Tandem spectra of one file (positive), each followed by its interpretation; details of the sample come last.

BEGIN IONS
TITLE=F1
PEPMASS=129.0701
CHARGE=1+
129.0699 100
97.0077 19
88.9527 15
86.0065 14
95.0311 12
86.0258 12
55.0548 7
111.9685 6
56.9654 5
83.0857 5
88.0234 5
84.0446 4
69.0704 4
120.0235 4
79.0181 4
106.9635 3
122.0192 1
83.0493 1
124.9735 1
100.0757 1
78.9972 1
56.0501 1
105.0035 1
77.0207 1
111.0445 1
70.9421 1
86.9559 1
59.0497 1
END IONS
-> Ion formula probably C10H9+. tR 124 s.

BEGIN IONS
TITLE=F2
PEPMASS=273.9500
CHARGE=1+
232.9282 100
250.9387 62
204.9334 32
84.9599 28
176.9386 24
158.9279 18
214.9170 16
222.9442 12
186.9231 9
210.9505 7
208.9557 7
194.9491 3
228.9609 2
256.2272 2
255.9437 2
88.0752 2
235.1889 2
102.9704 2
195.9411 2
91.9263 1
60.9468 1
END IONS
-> Likely inorganic or metal-containing ion. tR 124 s.

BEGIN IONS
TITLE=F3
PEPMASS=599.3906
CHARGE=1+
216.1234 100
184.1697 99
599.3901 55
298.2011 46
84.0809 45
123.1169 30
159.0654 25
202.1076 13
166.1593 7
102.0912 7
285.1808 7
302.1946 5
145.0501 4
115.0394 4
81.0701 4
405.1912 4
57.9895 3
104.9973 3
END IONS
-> Ion formula probably C31H55N2O9+. tR 125 s.
Annotated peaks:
  599.3901 C31H55N2O9+ precursor
  298.2011 C16H28NO4+
  285.1808 C14H25N2O4+
  216.1234 C10H18NO4+
  202.1076 C9H16NO4+
  184.1697 C11H22NO+
  166.1593 C11H20N+
  159.0654 C7H11O4+
  145.0501 C6H9O4+
  123.1169 C9H15+
  115.0394 C5H7O3+
  102.0912 C5H12NO+
  84.0809 C5H10N+
  81.0701 C6H9+

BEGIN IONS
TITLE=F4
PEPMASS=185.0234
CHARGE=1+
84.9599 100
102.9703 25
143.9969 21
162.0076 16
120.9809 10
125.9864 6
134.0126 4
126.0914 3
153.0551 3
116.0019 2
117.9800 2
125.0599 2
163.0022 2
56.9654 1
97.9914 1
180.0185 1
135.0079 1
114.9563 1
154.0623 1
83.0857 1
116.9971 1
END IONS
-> Reads as calcium adduct ion (CaC5H9N2O3+). tR 125 s.

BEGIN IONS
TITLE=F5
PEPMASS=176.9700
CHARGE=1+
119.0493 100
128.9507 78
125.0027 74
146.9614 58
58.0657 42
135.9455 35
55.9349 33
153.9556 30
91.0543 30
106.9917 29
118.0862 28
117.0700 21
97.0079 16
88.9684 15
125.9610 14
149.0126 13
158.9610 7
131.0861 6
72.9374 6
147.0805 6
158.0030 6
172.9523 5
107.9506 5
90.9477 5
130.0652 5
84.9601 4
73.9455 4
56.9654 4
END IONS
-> No formula scored well. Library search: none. tR 126 s.

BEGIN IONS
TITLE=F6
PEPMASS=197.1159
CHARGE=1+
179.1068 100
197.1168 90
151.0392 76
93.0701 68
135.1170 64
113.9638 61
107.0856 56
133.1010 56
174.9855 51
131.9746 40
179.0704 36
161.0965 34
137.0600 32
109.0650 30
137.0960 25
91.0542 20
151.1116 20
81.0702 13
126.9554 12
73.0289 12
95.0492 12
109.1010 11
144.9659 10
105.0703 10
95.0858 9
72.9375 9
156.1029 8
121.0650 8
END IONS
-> Ion formula probably C11H17O3+. tR 127 s.
Candidates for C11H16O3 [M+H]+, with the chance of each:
  Loliolide, CC1(C)CC(O)CC2(C)OC(=O)C=C12, p=11%
  something else, p=89%
Annotated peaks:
  197.1168 C11H17O3+ precursor
  179.1068 C11H15O2+
  161.0965 C11H13O+
  151.1116 C10H15O+
  137.0960 C9H13O+
  137.0600 C8H9O2+
  135.1170 C10H15+
  133.1010 C10H13+
  121.0650 C8H9O+
  109.1010 C8H13+
  109.0650 C7H9O+
  107.0856 C8H11+
  105.0703 C8H9+
  95.0858 C7H11+
  95.0492 C6H7O+
  93.0701 C7H9+
  91.0542 C7H7+
  81.0702 C6H9+
  73.0289 C3H5O2+

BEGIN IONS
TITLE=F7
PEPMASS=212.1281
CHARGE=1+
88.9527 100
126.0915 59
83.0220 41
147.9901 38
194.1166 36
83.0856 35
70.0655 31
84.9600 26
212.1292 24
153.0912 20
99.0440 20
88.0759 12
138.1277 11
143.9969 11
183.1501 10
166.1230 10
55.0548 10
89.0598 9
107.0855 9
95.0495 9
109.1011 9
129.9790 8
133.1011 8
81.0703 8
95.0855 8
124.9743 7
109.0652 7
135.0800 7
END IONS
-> Ion formula probably C11H18NO3+. tR 127 s.
Annotated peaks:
  212.1292 C11H18NO3+ precursor
  194.1166 C11H16NO2+
  166.1230 C10H16NO+
  153.0912 C9H13O2+
  138.1277 C9H16N+
  135.0800 C9H11O+
  133.1011 C10H13+
  126.0915 C7H12NO+
  109.1011 C8H13+
  109.0652 C7H9O+
  107.0855 C8H11+
  99.0440 C5H7O2+
  95.0855 C7H11+
  95.0495 C6H7O+
  88.0759 C4H10NO+
  83.0856 C6H11+
  81.0703 C6H9+
  70.0655 C4H8N+
  55.0548 C4H7+

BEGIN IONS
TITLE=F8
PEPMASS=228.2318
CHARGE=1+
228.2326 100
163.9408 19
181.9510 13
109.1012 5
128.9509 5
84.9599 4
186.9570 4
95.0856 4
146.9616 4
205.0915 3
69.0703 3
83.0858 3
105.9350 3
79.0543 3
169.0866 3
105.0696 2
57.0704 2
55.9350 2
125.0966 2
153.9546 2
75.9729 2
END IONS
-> Likely inorganic or metal-containing ion. A better scan would help confirm this. tR 127 s.

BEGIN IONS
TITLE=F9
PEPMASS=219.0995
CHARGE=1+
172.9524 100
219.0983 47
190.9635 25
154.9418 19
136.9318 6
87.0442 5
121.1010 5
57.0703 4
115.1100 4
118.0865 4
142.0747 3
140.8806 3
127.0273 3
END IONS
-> Ion formula probably C11H16NaO3+. This ion alone may not settle the call. Much of the strong signal is not assigned to this ion. tR 128 s.

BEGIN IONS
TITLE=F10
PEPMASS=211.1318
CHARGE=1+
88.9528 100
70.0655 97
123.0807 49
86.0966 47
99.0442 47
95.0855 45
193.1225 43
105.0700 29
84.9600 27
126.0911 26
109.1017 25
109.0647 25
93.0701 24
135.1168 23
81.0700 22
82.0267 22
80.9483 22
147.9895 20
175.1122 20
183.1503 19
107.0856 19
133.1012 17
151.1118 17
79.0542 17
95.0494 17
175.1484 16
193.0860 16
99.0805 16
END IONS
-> Losses from the precursor: H2O to 193.1225, C2H4O2 to 151.1118. Low-mass fragments fit 135.1168 C10H15+, 133.1012 C10H13+, 123.0807 C8H11O+, 109.1017 C8H13+, 107.0856 C8H11+, 105.0700 C8H9+, 95.0855 C7H11+, 95.0494 C6H7O+, 93.0701 C7H9+, 86.0966 C5H12N+, 81.0700 C6H9+, 79.0542 C6H7+. Possible markers: 86.0966 (leucine or isoleucine immonium). No formula scored well. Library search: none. tR 128 s.

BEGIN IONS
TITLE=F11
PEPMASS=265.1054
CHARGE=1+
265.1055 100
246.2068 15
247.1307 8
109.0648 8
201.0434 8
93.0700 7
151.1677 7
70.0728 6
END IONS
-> Ion formula probably C12H18NaO5+. This ion alone may not settle the call. tR 129 s.

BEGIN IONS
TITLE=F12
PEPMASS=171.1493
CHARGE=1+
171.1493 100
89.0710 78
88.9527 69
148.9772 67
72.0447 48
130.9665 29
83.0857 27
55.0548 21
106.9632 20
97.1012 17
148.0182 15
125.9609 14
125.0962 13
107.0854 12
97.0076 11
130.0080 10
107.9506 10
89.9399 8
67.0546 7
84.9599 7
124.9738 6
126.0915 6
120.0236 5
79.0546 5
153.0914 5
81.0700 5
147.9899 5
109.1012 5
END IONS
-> C9H19N2O+; most likely C9H18N2O as [M+H]+. No structure assigned. tR 129 s.

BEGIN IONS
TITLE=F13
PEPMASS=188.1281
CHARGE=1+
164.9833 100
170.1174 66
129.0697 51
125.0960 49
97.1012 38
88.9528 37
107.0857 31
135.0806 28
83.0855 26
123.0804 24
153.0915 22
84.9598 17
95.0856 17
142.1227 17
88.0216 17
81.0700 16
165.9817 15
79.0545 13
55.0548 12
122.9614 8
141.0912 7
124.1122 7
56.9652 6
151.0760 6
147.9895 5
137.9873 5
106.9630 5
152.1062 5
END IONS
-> The ion is C9H18NO3+. tR 129 s.
Candidates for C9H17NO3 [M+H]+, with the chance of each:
  9-amino-9-oxononanoic acid, NC(=O)CCCCCCCC(=O)O, p=11%
  something else, p=89%
Annotated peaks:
  170.1174 C9H16NO2+
  153.0915 C9H13O2+
  152.1062 C9H14NO+
  142.1227 C8H16NO+
  141.0912 C8H13O2+
  135.0806 C9H11O+
  125.0960 C8H13O+
  124.1122 C8H14N+
  123.0804 C8H11O+
  107.0857 C8H11+
  97.1012 C7H13+
  95.0856 C7H11+
  83.0855 C6H11+
  81.0700 C6H9+
  79.0545 C6H7+
  55.0548 C4H7+

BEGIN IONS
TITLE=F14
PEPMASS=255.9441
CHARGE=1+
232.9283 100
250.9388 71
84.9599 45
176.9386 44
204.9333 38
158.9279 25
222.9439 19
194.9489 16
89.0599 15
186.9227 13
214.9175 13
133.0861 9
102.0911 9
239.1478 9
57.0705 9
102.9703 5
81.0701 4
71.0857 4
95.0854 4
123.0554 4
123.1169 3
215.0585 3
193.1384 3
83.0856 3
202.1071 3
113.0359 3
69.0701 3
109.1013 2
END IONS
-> Likely inorganic or metal-containing ion. tR 130 s.

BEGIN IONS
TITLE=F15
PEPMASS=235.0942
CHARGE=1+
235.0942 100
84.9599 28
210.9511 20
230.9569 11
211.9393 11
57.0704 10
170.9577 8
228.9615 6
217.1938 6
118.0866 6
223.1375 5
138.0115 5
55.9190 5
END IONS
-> Ion formula probably C11H16NaO4+. This ion alone may not settle the call. tR 131 s.

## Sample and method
Organism or sample type: Homo sapiens
Instrument: Q Exactive
This injection: material: standard mix of compounds; method: C18 positive ESI, Q Exactive; run type: standard
Project: Amerindians UrbanizationGradient
MassIVE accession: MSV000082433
